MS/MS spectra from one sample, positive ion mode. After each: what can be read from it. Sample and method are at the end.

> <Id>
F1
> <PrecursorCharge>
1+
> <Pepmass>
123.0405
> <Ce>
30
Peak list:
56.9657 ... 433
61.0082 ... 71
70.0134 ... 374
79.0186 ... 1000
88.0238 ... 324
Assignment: Reads as magnesium adduct ion (MgC4H7N2O+). Eluted at 7.6 min.

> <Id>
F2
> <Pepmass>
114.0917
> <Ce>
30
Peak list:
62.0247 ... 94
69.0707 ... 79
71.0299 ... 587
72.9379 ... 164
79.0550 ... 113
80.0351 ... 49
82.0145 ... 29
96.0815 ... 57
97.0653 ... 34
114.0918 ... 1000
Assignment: Ion formula C6H12NO+; adduct and structure open. Eluted at 7.6 min.

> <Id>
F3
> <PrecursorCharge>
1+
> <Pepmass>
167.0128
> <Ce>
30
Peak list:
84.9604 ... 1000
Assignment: Reads as inorganic or metal-containing ion. Eluted at 7.6 min.

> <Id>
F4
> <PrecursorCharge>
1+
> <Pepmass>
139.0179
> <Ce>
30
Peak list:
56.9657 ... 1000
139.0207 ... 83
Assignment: Reads as inorganic or metal-containing ion. Eluted at 7.6 min.

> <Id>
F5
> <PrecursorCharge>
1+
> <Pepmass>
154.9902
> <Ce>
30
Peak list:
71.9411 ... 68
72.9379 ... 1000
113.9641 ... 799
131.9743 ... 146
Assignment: Reads as inorganic or metal-containing ion. Eluted at 7.6 min.

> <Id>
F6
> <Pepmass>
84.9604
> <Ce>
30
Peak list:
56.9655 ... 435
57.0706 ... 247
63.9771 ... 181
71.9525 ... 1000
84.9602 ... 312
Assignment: Reads as inorganic or metal-containing ion. Eluted at 7.6 min.

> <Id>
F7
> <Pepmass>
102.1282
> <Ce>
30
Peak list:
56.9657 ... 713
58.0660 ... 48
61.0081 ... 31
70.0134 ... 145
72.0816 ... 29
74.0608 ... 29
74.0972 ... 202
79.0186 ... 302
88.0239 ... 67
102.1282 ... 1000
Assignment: Ion formula probably C6H16N+. The call may need more than this one scan. The spectrum may be mixed. Eluted at 7.6 min.

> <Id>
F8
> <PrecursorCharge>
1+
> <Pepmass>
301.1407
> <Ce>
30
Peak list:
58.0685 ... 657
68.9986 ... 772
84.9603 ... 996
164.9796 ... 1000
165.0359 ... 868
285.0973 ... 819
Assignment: Ion formula C16H22NaO4+; adduct and structure open. Another ion of the same compound would help confirm this. Some main peaks are unassigned, so the spectrum may be mixed. Eluted at 7.6 min.

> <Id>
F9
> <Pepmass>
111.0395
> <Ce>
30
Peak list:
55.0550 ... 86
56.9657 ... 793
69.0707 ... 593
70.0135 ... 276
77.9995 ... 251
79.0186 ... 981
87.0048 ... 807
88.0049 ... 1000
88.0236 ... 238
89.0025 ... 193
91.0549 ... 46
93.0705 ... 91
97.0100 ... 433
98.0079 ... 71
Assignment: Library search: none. No formula scored well. The spectrum may be mixed. Eluted at 7.6 min.

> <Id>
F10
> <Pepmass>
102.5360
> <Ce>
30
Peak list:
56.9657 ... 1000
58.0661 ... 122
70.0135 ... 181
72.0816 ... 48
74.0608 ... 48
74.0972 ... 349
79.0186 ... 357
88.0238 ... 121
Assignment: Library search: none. No formula scored well. The spectrum may be mixed. Eluted at 7.6 min.

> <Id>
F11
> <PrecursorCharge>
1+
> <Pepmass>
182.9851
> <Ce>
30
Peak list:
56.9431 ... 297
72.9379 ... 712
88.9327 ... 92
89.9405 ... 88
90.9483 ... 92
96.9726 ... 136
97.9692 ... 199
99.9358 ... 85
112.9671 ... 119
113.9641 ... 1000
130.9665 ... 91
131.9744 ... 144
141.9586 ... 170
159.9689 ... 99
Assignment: Reads as inorganic or metal-containing ion. Eluted at 7.6 min.

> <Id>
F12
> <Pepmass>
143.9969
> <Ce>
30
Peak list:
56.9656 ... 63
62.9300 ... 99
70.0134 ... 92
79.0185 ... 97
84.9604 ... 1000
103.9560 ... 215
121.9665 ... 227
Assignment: Reads as inorganic or metal-containing ion. Eluted at 7.6 min.

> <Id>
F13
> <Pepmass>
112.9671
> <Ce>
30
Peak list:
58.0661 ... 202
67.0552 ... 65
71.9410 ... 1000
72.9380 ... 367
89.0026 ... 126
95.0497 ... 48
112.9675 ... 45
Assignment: Reads as inorganic or metal-containing ion. Eluted at 7.6 min.

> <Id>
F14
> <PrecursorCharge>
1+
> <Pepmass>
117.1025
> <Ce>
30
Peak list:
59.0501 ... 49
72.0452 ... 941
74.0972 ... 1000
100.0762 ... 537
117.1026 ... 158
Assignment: [M+H]+ of C5H12N2O, probably 1,1-diethylurea, CCN(CC)C(N)=O. Class: Organic carbonic acids and derivatives. Eluted at 7.6 min.
Fragment ions: 59.0501 C3H7O+ (C2H6N2 lost) | 72.0452 C3H6NO+ (C2H7N lost) | 74.0972 C4H12N+ (HNCO lost) | 100.0762 C5H10NO+ (NH3 lost) | 117.1026 precursor
Ranked candidates for C5H12N2O [M+H]+: 75% 1,1-diethylurea, CCN(CC)C(N)=O | 25% none of these

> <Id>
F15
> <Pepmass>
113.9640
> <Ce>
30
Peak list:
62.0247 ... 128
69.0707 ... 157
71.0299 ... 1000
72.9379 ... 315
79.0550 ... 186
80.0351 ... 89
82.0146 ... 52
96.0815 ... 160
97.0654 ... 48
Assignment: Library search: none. No formula scored well. The spectrum may be mixed. Eluted at 7.6 min.

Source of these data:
Organism or sample type: Homo sapiens
Acquired on: Thermo Q Exactive Orbitrap
Material: cultured cells
Time: 24 h
Method: positive mode, reversed phase
Strain: T24 bladder cancer cell line
Sample: chromatography: Reversed phase; Acquity UPLC HSS T3 (150 x 2.1mm,1.8um); sample source: T24 cells
Dataset: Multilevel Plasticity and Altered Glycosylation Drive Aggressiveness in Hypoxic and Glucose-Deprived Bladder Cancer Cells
